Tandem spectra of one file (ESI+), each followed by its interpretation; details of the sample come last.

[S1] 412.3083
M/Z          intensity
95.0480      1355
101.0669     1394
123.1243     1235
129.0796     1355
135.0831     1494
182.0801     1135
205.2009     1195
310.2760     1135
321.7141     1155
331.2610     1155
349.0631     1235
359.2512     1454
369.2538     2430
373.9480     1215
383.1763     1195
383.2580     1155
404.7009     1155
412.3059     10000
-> Ion formula probably C23H42NO5+. A better scan would help confirm this. tR 274 s.

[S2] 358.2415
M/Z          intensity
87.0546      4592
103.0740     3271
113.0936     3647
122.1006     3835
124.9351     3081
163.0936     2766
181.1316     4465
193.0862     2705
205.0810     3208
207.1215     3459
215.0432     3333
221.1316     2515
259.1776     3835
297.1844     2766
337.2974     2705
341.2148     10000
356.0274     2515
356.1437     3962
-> Mass differences fit NH3 to 341.2148. Low-mass fragments fit 87.0546 C3H7N2O+. No formula scored well. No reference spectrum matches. tR 162 s.

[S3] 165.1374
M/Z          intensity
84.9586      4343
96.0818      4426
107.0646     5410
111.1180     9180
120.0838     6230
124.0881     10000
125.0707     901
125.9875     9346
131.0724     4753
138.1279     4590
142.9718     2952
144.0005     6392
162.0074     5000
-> Low-mass fragments fit 138.1279 C9H16N+, 111.1180 C8H15+. No formula scored well. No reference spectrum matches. tR 265 s.

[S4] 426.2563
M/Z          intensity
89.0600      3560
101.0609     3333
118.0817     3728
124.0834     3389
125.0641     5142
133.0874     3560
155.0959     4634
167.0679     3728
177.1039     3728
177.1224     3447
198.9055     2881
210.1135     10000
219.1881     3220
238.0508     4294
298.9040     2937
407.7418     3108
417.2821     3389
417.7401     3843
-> Low-mass fragments fit 101.0609 C5H9O2+, 89.0600 C4H9O2+. Possible markers: 89.0600 (polyethylene glycol unit). No formula scored well. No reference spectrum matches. tR 201 s.

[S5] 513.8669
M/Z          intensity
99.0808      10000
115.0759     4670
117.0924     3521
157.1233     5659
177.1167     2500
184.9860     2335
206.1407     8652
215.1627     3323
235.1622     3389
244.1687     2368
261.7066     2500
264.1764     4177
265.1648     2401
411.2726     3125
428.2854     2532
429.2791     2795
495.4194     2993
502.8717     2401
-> Low-mass fragments fit 157.1233 C9H17O2+, 117.0924 C6H13O2+. No formula scored well. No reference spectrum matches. tR 473 s.

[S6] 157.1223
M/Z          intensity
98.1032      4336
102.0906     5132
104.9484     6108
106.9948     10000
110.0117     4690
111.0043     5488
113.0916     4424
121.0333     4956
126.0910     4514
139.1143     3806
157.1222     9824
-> Ion formula probably C9H17O2+. Much of the strong signal is not assigned to this ion. tR 101 s.

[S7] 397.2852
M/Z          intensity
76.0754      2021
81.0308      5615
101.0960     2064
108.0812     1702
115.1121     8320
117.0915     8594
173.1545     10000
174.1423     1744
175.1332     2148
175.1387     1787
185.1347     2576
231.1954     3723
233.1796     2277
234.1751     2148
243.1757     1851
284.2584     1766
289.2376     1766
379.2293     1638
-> Low-mass fragments fit 108.0812 C7H10N+, 76.0754 C3H10NO+. No formula scored well. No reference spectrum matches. tR 458 s.

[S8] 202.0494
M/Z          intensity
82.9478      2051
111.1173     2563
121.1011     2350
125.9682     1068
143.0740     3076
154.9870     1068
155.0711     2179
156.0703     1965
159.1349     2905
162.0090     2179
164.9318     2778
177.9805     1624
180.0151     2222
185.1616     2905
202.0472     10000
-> Ion formula probably C9H9NNaO3+. This ion alone may not settle the call. Much of the strong signal is not assigned to this ion. tR 115 s.

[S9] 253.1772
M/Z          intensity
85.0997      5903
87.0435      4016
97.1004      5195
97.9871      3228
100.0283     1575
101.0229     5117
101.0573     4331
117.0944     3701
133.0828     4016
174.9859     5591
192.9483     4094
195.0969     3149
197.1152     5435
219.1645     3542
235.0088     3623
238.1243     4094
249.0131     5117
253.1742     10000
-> Mass differences fit C4H8 to 197.1152. Low-mass fragments fit 97.1004 C7H13+, 87.0435 C4H7O2+, 85.0997 C6H13+. No formula scored well. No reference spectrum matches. tR 62 s.

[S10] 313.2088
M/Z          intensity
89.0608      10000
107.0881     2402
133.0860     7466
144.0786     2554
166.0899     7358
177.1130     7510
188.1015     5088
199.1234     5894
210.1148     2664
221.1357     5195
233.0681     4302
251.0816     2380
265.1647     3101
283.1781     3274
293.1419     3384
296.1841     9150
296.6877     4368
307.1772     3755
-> Low-mass fragments fit 89.0608 C4H9O2+. Possible markers: 89.0608 (polyethylene glycol unit). No formula scored well. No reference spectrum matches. tR 181 s.

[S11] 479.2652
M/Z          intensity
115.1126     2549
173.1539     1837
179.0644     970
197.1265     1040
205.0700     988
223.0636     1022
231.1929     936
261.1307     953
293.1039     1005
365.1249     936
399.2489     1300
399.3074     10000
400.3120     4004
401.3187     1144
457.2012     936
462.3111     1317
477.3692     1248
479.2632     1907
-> Tentatively CCCCCCCCCCCCCOCCOCCOCCOCCOS(=O)(=O)O or a related isomer (C21H44O8S, [M+Na]+). A better scan would help confirm this. Confidence 0.69. tR 374 s.
Fragment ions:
- 115.1126: C7H15O+
- 173.1539: C10H21O2+
- 205.0700: C8H13O6+
- 223.0636: C8H15O5S+
- 293.1039: C10H22NaO6S+
- 365.1249: C13H26NaO8S+
- 399.3074: C21H44NaO5+ (SO3 lost)
- 479.2632: precursor
Chance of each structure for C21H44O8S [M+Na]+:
- 69% CCCCCCCCCCCCCOCCOCCOCCOCCOS(=O)(=O)O
- 31% other

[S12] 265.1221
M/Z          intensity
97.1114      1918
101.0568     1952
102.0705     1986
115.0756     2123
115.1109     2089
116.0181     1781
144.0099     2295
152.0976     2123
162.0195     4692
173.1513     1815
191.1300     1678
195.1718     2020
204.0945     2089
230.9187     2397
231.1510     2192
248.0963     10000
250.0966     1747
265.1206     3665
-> Ion formula probably C10H21N2O4S+. A better scan would help confirm this. tR 68 s.

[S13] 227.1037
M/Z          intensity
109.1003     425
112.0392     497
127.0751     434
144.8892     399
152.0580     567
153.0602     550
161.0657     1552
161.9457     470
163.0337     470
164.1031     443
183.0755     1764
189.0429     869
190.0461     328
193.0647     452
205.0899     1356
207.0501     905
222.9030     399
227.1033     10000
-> Low-mass fragments fit 112.0392 C5H6NO2+. No formula scored well. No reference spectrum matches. tR 159 s.

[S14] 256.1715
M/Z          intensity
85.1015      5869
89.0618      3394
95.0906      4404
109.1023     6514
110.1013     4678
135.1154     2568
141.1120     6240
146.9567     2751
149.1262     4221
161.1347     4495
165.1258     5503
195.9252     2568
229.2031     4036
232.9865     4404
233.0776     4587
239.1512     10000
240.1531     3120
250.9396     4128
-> Low-mass fragments fit 109.1023 C8H13+, 85.1015 C6H13+. No formula scored well. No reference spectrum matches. tR 242 s.

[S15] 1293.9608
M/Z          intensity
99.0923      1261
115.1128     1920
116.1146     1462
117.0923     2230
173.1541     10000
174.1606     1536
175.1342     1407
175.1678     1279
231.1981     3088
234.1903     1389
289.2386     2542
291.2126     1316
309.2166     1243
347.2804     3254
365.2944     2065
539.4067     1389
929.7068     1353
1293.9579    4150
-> Low-mass fragments fit 174.1606 C8H20N3O+, 117.0923 C6H13O2+, 115.1128 C7H15O+, 99.0923 C5H11N2+. No formula scored well. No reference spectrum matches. tR 570 s.

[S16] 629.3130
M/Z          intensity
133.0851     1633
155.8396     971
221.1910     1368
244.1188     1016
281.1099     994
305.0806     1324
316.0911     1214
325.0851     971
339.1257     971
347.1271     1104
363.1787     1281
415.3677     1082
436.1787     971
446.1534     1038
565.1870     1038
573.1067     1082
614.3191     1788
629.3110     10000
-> Composition C26H54KO14+; not identified further. This ion alone may not settle the call. tR 182 s.

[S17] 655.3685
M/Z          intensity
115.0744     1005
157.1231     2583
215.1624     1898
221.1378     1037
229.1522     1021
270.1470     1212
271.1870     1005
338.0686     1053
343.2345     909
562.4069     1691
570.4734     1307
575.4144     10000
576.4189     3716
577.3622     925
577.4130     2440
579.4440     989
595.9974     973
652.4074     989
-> Mass differences fit SO3 to 575.4144. Low-mass fragments fit 157.1231 C9H17O2+. No formula scored well. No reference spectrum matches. tR 383 s.

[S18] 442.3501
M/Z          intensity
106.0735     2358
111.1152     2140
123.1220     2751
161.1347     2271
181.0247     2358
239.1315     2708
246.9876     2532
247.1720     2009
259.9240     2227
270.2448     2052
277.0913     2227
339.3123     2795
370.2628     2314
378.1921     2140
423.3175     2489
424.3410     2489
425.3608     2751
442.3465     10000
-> Mass differences fit H2O to 424.3410. Low-mass fragments fit 111.1152 C8H15+. No formula scored well. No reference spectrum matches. tR 310 s.

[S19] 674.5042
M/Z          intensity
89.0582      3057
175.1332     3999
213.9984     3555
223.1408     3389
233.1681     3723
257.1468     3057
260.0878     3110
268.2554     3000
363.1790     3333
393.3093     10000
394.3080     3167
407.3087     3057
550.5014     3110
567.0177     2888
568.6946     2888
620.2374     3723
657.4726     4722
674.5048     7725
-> Ion formula probably C33H72NO12+. The call may need more than this one scan. tR 325 s.

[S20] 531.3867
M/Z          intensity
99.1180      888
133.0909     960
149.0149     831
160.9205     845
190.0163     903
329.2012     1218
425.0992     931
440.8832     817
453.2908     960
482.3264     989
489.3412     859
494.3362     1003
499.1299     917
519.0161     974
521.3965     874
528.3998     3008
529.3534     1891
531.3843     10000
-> Ion formula probably C27H56NaO8+. This ion alone may not settle the call. tR 429 s.

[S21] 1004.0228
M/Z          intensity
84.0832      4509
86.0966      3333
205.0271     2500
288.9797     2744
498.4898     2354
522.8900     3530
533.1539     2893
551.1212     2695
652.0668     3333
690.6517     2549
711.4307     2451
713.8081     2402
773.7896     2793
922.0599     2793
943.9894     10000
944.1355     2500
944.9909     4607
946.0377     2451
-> Low-mass fragments fit 86.0966 C5H12N+. Possible markers: 86.0966 (leucine or isoleucine immonium). No formula scored well. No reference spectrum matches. tR 148 s.

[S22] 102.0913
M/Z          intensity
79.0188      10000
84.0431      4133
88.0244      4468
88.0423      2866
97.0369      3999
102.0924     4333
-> Ion formula probably C5H12NO+. Much of the strong signal is not assigned to this ion. tR 312 s.

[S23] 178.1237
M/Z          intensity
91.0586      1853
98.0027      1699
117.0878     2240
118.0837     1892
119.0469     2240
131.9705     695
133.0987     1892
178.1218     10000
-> Ion formula probably C11H16NO+. The call may need more than this one scan. Much of the strong signal is not assigned to this ion. tR 162 s.

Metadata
Source: Homo sapiens
Mass spectrometer: maXis
Clinical group: healthy
Method: C18 positive ESI, maXis Q-TOF
Treatment: common beauty products applied
Time: week 4
Material: skin swab, Armpit
Data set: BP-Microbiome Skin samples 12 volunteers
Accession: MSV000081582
